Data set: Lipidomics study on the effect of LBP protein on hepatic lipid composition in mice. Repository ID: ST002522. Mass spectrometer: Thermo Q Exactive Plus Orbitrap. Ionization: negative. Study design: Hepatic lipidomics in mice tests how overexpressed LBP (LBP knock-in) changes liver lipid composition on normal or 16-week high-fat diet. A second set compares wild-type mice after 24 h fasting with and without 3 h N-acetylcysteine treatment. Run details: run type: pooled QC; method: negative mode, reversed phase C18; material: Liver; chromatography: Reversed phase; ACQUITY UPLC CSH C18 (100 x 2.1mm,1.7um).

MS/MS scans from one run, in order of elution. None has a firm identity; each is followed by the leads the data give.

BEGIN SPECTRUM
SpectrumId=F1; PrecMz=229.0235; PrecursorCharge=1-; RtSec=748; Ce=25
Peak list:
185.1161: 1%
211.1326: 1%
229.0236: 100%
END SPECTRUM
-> Likely inorganic or metal-containing ion. This scan alone may not settle the call. (p = 0.78)

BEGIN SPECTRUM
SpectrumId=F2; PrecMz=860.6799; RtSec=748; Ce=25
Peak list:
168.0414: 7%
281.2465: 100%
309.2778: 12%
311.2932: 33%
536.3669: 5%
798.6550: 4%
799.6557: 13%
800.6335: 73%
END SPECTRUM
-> Tentative composition C48H94NO11-. Another ion of the same compound would help confirm this. (p = 0.53) The spectrum may be mixed.
Assigned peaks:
- 281.2465 C18H33O2-
- 309.2778 C20H37O2-
- 311.2932 C20H39O2-

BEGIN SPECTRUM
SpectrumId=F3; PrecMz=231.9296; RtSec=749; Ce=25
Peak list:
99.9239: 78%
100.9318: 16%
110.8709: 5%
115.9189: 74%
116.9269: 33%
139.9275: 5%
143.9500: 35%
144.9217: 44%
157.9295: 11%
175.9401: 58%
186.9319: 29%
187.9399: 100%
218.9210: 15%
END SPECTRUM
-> Likely inorganic or metal-containing ion. (p = 0.80)
